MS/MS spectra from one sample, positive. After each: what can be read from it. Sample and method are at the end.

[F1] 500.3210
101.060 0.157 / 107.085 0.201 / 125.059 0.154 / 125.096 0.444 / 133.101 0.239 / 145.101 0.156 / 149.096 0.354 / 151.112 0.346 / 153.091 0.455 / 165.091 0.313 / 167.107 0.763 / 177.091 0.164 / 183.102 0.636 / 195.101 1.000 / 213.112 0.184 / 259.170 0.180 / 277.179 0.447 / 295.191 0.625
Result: Likely formula C26H42O8 ([M+NH4]+, ion C26H46NO8+). A better scan would help confirm this. Retention 308 s.
Peaks: 295.191: C17H27O4+ | 277.179: C17H25O3+ | 259.170: C17H23O2+ | 213.112: C11H17O4+ | 195.101: C11H15O3+ | 183.102: C10H15O3+ | 177.091: C11H13O2+ | 167.107: C10H15O2+ | 165.091: C10H13O2+ | 153.091: C9H13O2+ | 151.112: C10H15O+ | 149.096: C10H13O+ | 145.101: C11H13+ | 133.101: C10H13+ | 125.096: C8H13O+ | 125.059: C7H9O2+ | 107.085: C8H11+ | 101.060: C5H9O2+

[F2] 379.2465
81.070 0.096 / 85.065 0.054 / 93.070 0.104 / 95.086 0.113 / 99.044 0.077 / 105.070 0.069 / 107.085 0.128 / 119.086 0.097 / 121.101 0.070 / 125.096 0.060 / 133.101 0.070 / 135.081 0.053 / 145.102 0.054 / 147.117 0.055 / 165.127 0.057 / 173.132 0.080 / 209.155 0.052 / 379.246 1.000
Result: Likely formula C22H34O5 ([M+H]+, ion C22H35O5+). A better scan would help confirm this. Retention 309 s.
Peaks: 379.246: C22H35O5+ (precursor) | 173.132: C13H17+ | 165.127: C11H17O+ | 147.117: C11H15+ | 145.102: C11H13+ | 135.081: C9H11O+ | 133.101: C10H13+ | 125.096: C8H13O+ | 121.101: C9H13+ | 119.086: C9H11+ | 107.085: C8H11+ | 105.070: C8H9+ | 99.044: C5H7O2+ | 95.086: C7H11+ | 93.070: C7H9+ | 85.065: C5H9O+ | 81.070: C6H9+

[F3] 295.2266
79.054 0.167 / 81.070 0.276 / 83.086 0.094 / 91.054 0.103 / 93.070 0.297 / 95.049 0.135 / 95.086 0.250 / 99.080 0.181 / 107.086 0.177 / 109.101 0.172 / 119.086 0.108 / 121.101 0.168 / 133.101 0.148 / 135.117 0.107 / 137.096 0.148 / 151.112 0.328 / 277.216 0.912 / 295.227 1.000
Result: Likely formula C18H30O3 ([M+H]+, ion C18H31O3+). Class: Fatty Acyls. Retention 310 s.
Peaks: 295.227: C18H31O3+ (precursor) | 277.216: C18H29O2+ loss of H2O | 151.112: C10H15O+ loss of C8H16O2 | 137.096: C9H13O+ loss of C9H18O2 | 135.117: C10H15+ loss of C8H16O3 | 133.101: C10H13+ loss of C8H18O3 | 121.101: C9H13+ loss of C9H18O3 | 119.086: C9H11+ loss of C9H20O3 | 109.101: C8H13+ loss of C10H18O3 | 107.086: C8H11+ loss of C10H20O3 | 99.080: C6H11O+ loss of C12H20O2 | 95.086: C7H11+ | 95.049: C6H7O+ | 93.070: C7H9+ | 91.054: C7H7+ | 83.086: C6H11+ | 81.070: C6H9+ | 79.054: C6H7+

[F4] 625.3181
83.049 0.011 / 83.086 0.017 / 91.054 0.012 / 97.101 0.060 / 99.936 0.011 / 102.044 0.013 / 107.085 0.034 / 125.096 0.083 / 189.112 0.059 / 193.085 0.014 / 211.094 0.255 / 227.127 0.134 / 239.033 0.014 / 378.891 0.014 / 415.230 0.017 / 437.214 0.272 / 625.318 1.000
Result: Ion formula probably C30H50NaO12+. Retention 313 s.
Peaks: 625.318: C30H50NaO12+ (precursor) | 437.214: C21H34NaO8+ loss of C9H16O4 | 415.230: C19H36NaO8+ | 227.127: C12H19O4+ | 211.094: C9H16NaO4+ | 193.085: C11H13O3+ | 189.112: C9H17O4+ | 125.096: C8H13O+ | 107.085: C8H11+ | 97.101: C7H13+ | 91.054: C7H7+ | 83.086: C6H11+

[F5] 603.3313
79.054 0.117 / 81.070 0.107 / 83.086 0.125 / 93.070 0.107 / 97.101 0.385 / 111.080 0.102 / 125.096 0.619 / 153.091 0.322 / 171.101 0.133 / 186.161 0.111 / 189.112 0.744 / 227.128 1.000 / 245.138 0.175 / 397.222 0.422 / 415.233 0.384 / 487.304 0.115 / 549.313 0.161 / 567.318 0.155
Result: Low-mass fragments fit 111.080 C7H11O+, 97.101 C7H13+, 93.070 C7H9+, 83.086 C6H11+, 81.070 C6H9+, 79.054 C6H7+. Candidate ion formulas, none certain: C30H52O10P+ (96% of fragment height). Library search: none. Retention 313 s.

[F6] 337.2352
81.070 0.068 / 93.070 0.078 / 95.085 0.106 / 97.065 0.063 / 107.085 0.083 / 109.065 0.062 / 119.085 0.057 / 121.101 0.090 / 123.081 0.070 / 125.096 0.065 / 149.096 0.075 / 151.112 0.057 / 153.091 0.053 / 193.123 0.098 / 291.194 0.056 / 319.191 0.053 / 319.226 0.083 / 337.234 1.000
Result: Ion formula probably C18H34NaO4+. Retention 314 s.
Peaks: 337.234: C18H34NaO4+ (precursor) | 319.226: C18H32NaO3+ loss of H2O | 291.194: C16H28NaO3+ loss of C2H6O | 153.091: C9H13O2+ loss of C9H21NaO2 | 151.112: C10H15O+ loss of C8H19NaO3 | 149.096: C10H13O+ loss of C8H21NaO3 | 125.096: C8H13O+ | 123.081: C8H11O+ | 121.101: C9H13+ | 119.085: C9H11+ | 109.065: C7H9O+ | 107.085: C8H11+ | 97.065: C6H9O+ | 95.085: C7H11+ | 93.070: C7H9+ | 81.070: C6H9+

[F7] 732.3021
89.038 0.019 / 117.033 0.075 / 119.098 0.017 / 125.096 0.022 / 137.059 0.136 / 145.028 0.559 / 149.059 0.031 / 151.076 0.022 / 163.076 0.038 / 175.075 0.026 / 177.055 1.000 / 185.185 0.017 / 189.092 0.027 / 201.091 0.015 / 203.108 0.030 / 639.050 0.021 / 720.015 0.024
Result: Tentatively COc1cc(C=CC(=O)OCC(Cc2ccc(O)c(OC)c2)C(COC(=O)C=Cc2ccc(O)c(OC)c2)Cc2ccc(O)c(OC)c2)ccc1O (C40H42O12, [M+NH4]+). Retention 315 s.
Chance of each structure for C40H42O12 [M+NH4]+: 0.65 COc1cc(C=CC(=O)OCC(Cc2ccc(O)c(OC)c2)C(COC(=O)C=Cc2ccc(O)c(OC)c2)Cc2ccc(O)c(OC)c2)ccc1O | 0.07 COc1ccc(C=CC(=O)OCC(Cc2ccc(O)c(OC)c2)C(COC(=O)C=Cc2ccc(O)c(OC)c2)Cc2ccc(O)c(OC)c2)cc1O | 0.28 none of these
Peaks: 177.055: C10H9O3+ | 145.028: C9H5O2+ | 137.059: C8H9O2+ | 117.033: C8H5O+

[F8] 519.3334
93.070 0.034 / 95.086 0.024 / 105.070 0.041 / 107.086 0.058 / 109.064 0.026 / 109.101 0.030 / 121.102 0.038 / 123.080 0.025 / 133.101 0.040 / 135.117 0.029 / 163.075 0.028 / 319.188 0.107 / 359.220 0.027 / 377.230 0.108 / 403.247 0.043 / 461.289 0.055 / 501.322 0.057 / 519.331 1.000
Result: Ion formula probably C30H47O7+. A better scan would help confirm this. Retention 316 s.
Chance of each structure for C30H46O7 [M+H]+: 0.12 Cucurbitacin F, CC(C)(O)C=CC(=O)C(C)(O)C1C(O)CC2(C)C3CC=C4C(CC(O)C(O)C4(C)C)C3(C)C(=O)CC12C | 0.04 Cucurbitacin R, CC(C)(O)CCC(=O)C(C)(O)C1C(O)CC2(C)C3CC=C4C(CC(O)C(=O)C4(C)C)C3(C)C(=O)CC12C | 0.84 none of these
Peaks: 519.331: C30H47O7+ (precursor) | 501.322: C30H45O6+ loss of H2O | 461.289: C27H41O6+ loss of C3H6O | 403.247: C24H35O5+ loss of C6H12O2 | 359.220: C22H31O4+ loss of C8H16O3 | 163.075: C10H11O2+ | 135.117: C10H15+ | 133.101: C10H13+ | 123.080: C8H11O+ | 121.102: C9H13+ | 109.101: C8H13+ | 109.064: C7H9O+ | 107.086: C8H11+ | 105.070: C8H9+ | 95.086: C7H11+ | 93.070: C7H9+

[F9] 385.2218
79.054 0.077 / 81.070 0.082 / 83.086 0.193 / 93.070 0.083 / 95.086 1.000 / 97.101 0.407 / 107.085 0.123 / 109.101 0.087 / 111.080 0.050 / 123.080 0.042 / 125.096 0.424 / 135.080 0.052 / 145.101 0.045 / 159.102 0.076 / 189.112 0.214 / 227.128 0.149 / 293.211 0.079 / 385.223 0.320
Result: Candidate ion formulas, none certain: C20H33O7+ (100% of fragment height). Under C20H33O7+: assigned ions: 293.211 C18H29O3+, 227.128 C12H19O4+, 189.112 C9H17O4+, 159.102 C8H15O3+, 145.101 C11H13+, 135.080 C9H11O+, 125.096 C8H13O+, 123.080 C8H11O+, 111.080 C7H11O+, 109.101 C8H13+, 107.085 C8H11+, 97.101 C7H13+, 95.086 C7H11+, 93.070 C7H9+, 83.086 C6H11+, 81.070 C6H9+, 79.054 C6H7+. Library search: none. Retention 318 s.

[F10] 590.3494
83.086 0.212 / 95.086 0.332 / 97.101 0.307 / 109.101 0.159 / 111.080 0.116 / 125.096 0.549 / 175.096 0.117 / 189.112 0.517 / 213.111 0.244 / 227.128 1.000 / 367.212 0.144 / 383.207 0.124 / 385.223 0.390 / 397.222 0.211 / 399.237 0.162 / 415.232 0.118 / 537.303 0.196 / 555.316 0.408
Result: Low-mass fragments fit 125.096 C8H13O+, 111.080 C7H11O+, 109.101 C8H13+, 97.101 C7H13+, 95.086 C7H11+, 83.086 C6H11+. No formula scored well. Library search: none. Retention 322 s.

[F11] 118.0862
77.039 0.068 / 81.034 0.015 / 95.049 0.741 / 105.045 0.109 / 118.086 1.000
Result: Ion formula probably C5H12NO2+. Retention 324 s.

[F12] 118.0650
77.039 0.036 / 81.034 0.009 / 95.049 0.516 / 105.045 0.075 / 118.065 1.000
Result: Ion formula probably C8H8N+. Retention 325 s.

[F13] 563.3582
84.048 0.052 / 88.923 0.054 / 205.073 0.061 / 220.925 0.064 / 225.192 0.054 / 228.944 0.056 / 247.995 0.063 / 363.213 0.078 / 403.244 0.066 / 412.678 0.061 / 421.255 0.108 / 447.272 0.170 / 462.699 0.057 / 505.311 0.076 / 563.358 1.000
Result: Ion formula probably C30H52NaO8+. A better scan would help confirm this. Retention 327 s.

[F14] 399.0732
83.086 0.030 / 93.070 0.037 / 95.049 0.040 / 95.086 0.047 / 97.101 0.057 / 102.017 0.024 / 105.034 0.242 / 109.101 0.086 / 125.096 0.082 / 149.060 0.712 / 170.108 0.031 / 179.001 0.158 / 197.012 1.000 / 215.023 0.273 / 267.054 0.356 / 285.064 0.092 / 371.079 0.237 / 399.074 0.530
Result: Precursor loses CO to 371.079. Low-mass fragments fit 125.096 C8H13O+, 109.101 C8H13+, 97.101 C7H13+. Candidate ion formulas, none certain: C17H19O9S+ (95% of fragment height). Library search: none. Retention 327 s.

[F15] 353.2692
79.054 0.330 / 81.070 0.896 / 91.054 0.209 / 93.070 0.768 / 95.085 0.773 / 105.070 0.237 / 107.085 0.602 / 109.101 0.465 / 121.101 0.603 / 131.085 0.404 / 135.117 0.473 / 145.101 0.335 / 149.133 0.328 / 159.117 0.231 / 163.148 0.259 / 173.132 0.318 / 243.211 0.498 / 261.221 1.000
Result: Tentatively the lipid MG 18:3 (C21H36O4, [M+H]+). Retention 330 s.
Peaks: 261.221: C18H29O+ loss of C3H8O3 | 243.211: C18H27+ loss of C3H10O4 | 173.132: C13H17+ loss of C8H20O4 | 163.148: C12H19+ loss of C9H18O4 | 159.117: C12H15+ loss of C9H22O4 | 149.133: C11H17+ | 145.101: C11H13+ | 135.117: C10H15+ | 131.085: C10H11+ | 121.101: C9H13+ | 109.101: C8H13+ | 107.085: C8H11+ | 105.070: C8H9+ | 95.085: C7H11+ | 93.070: C7H9+ | 91.054: C7H7+ | 81.070: C6H9+ | 79.054: C6H7+

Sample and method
Study organism: Homo sapiens
Instrument: Q Exactive
Study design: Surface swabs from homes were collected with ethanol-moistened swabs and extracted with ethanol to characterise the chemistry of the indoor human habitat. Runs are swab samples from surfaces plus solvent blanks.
Material: surface swab
Extract: ethanol
Setting: house
Title: Homechem LCMS data
